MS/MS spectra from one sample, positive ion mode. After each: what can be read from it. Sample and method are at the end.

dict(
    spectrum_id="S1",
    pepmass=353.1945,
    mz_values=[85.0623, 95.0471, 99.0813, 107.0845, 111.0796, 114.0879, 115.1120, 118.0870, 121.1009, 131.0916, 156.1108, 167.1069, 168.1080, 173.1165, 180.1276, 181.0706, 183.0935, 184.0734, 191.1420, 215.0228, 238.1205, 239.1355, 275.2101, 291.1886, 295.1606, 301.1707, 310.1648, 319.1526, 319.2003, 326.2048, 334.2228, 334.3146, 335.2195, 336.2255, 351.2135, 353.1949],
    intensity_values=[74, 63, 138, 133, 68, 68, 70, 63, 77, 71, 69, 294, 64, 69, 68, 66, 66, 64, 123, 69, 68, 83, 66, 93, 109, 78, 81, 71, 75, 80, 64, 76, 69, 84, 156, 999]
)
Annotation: Ion formula probably C19H29O6+. This scan alone may not settle the call. tR 289 s.

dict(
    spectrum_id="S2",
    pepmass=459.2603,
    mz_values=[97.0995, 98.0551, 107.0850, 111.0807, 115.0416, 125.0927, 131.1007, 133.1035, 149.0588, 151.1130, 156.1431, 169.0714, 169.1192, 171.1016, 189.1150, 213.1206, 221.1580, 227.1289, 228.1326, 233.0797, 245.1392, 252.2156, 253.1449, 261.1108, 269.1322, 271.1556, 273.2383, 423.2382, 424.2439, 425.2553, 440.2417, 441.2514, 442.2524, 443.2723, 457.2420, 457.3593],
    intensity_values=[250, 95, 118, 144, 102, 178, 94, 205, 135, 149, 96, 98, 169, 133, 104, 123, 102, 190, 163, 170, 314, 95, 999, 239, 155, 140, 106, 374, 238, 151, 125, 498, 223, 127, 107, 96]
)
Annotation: Ion formula probably C23H39O9+. The call may need more than this one scan. tR 289 s.

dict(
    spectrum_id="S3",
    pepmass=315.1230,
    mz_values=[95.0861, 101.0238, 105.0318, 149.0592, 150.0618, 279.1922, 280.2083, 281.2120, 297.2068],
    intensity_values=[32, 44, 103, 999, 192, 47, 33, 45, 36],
    annotation=["", "C4H5O3+", "", "C9H9O2+", "", "", "", "", ""]
)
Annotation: Tentatively Diethylene glycol dibenzoate, O=C(OCCOCCOC(=O)c1ccccc1)c1ccccc1 (C18H18O5, [M+H]+). This scan alone may not settle the call. Estimated probability 0.50. tR 294 s.
Candidates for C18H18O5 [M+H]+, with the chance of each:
- 0.50 Diethylene glycol dibenzoate, O=C(OCCOCCOC(=O)c1ccccc1)c1ccccc1
- 0.50 something else

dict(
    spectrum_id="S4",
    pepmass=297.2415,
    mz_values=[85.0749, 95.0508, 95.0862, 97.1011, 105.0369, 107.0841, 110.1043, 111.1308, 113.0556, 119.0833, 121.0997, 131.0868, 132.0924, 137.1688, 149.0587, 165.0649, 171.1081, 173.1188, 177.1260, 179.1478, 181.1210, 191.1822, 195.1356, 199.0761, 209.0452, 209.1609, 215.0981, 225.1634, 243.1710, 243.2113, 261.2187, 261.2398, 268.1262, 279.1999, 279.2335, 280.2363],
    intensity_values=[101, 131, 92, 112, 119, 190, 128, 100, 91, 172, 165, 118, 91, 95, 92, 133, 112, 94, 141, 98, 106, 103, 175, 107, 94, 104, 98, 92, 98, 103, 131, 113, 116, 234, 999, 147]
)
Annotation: Composition C18H33O3+; not identified further. This scan alone may not settle the call. tR 295 s.

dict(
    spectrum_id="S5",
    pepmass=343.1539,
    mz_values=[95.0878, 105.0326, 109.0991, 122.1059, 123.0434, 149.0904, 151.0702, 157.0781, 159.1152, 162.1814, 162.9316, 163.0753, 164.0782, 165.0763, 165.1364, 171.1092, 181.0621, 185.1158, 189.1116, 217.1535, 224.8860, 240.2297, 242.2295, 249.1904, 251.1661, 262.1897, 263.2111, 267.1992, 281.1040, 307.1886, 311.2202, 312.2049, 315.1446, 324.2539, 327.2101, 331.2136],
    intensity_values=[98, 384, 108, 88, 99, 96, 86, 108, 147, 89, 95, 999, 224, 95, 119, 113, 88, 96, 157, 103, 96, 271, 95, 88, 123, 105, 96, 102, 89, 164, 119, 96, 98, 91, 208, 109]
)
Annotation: Likely formula C20H22O5 ([M+H]+, ion C20H23O5+). tR 298 s.

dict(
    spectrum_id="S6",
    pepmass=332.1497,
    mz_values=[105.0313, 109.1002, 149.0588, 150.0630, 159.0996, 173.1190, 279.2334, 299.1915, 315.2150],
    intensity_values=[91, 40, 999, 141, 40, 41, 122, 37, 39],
    annotation=["", "", "C9H9O2+", "", "", "", "", "", ""]
)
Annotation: Ion formula probably C18H22NO5+. This scan alone may not settle the call. Estimated probability 0.80. tR 299 s.

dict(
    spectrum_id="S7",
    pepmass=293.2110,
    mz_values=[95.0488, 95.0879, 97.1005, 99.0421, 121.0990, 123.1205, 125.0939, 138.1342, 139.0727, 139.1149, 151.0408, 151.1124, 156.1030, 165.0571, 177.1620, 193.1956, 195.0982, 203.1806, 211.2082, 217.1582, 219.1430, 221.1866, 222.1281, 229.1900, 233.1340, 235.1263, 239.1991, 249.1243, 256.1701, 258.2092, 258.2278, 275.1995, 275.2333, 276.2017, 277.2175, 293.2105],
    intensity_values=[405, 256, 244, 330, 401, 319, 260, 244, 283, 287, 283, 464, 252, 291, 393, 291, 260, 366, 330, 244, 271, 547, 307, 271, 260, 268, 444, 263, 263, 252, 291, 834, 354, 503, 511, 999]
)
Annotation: Ion formula probably C18H29O3+. Much of the strong signal is not assigned to this ion. tR 299 s.

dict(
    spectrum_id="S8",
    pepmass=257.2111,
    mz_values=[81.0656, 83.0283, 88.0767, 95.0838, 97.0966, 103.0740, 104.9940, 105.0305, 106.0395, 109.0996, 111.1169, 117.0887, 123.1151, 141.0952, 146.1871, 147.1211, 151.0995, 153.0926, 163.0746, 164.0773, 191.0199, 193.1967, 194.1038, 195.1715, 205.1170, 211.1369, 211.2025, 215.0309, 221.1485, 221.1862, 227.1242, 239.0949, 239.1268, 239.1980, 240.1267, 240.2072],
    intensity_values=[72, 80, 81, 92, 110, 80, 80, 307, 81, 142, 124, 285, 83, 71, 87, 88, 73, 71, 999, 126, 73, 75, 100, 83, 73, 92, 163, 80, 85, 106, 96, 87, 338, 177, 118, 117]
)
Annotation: Ion formula probably C15H29O3+. Much of the strong signal is not assigned to this ion. tR 299 s.

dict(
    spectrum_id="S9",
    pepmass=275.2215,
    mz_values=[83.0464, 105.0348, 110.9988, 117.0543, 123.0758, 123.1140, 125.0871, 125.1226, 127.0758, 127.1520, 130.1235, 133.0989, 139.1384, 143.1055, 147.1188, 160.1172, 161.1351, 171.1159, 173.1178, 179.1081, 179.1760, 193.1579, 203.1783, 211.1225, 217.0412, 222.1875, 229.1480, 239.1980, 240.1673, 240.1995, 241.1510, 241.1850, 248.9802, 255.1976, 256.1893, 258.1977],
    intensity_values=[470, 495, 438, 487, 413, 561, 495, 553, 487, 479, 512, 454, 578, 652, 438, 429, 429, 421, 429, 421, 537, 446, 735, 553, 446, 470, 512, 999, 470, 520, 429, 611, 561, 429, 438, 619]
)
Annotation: Composition C15H31O4+; not identified further. This scan alone may not settle the call. Much of the strong signal is not assigned to this ion. tR 301 s.

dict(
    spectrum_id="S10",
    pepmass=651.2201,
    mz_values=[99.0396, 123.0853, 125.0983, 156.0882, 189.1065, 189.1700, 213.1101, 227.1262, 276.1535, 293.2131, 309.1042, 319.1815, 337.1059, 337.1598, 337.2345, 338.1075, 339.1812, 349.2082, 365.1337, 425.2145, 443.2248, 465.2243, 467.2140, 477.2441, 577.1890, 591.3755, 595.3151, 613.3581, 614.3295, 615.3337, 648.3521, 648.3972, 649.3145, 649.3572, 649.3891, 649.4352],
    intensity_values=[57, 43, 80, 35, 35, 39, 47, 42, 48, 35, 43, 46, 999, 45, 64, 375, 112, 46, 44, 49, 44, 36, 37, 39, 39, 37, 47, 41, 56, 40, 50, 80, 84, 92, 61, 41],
    annotation=["", "", "", "", "", "", "", "C12H19O4+", "", "", "", "", "C20H17O5+", "C16H26NaO6+", "", "", "", "", "C20H22NaO5+", "", "", "", "", "", "", "", "", "", "", "", "", "", "", "", "", ""]
)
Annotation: Ion formula probably C36H36NaO10+. Estimated probability 0.57. tR 303 s.

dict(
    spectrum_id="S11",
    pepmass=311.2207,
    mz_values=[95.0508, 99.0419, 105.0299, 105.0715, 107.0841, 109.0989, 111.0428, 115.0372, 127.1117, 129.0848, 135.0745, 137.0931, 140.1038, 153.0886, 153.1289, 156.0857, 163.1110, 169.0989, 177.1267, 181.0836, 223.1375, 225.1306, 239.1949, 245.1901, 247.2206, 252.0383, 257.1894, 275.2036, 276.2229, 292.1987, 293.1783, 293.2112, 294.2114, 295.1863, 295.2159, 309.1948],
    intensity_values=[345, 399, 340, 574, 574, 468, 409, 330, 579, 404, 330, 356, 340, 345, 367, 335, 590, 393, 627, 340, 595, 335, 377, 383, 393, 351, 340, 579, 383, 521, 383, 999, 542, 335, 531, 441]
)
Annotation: Composition C18H31O4+; not identified further. This scan alone may not settle the call. Much of the strong signal is not assigned to this ion. tR 305 s.

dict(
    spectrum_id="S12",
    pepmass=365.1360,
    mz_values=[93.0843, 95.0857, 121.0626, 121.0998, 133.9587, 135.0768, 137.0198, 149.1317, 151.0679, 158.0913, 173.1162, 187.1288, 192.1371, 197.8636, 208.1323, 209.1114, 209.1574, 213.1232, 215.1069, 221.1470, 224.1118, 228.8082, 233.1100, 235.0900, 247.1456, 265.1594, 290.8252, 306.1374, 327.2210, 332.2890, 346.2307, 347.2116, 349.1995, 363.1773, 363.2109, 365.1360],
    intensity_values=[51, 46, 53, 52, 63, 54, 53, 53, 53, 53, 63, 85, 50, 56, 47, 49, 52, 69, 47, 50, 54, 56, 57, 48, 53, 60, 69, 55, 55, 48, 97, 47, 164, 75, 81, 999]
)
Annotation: Ion formula probably C20H22NaO5+. tR 306 s.

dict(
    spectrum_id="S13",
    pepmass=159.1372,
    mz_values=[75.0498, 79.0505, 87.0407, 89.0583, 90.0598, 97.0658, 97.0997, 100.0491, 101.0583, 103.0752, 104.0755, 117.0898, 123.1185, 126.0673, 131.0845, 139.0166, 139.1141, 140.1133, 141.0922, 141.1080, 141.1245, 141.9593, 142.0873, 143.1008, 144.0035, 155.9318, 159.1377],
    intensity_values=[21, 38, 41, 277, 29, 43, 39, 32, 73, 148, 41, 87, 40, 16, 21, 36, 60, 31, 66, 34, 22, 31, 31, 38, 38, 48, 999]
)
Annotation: Ion formula probably C9H19O2+. This scan alone may not settle the call. tR 307 s.

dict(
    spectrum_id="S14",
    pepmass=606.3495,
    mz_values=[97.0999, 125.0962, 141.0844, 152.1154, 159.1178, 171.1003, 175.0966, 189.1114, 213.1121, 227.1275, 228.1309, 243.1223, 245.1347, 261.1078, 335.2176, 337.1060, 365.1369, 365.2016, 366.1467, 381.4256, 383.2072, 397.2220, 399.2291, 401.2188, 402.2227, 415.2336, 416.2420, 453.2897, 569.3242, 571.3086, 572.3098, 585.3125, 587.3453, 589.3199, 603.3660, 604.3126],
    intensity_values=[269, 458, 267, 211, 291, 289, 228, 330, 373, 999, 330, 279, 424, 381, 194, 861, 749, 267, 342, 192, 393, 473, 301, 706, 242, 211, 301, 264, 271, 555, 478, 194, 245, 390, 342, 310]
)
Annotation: Composition C29H52NO12+; not identified further. This scan alone may not settle the call. tR 313 s.

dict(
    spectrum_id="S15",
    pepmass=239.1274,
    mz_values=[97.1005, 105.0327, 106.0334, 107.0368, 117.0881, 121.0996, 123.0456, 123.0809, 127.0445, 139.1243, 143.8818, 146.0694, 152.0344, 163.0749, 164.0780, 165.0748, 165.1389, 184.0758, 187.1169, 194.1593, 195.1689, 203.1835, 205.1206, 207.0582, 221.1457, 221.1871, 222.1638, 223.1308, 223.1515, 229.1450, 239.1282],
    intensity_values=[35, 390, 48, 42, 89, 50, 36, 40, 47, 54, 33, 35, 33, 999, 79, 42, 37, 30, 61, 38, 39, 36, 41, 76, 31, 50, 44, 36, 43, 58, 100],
    annotation=["", "C7H5O+", "", "", "", "", "", "C8H11O+", "", "", "", "", "", "C10H11O2+ loss of C3H8O2", "", "", "", "", "", "", "", "", "", "", "", "", "", "", "", "", "precursor"]
)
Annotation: Likely formula C13H18O4 ([M+H]+, ion C13H19O4+). This scan alone may not settle the call. Estimated probability 0.82. tR 314 s.
Candidates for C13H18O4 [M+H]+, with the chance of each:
- 0.31 1-(2-hydroxypropoxy)propan-2-yl benzoate, CC(O)COCC(C)OC(=O)c1ccccc1
- 0.10 1-(1-hydroxypropan-2-yloxy)propan-2-yl benzoate, CC(CO)OCC(C)OC(=O)c1ccccc1
- 0.59 something else

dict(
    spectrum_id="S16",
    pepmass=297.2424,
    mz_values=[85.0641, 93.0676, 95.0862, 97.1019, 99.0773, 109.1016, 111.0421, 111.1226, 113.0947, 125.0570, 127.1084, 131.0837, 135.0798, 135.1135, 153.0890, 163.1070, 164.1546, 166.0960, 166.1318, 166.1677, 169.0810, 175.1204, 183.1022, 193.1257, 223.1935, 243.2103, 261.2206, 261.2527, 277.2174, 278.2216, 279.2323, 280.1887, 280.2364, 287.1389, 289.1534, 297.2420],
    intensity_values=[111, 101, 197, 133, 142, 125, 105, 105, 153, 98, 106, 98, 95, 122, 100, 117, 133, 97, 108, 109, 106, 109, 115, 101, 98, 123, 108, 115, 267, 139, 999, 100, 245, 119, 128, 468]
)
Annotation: Composition C18H33O3+; not identified further. tR 318 s.

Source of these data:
Species: Homo sapiens
MS platform: maXis
Preparation in this study: Swab samples analyzed by LC-MS on a C18 column in positive mode, maXis instrument.
This injection: material: skin swab, foot; method: C18 column, positive mode, maXis
Data set: Surferbiome London
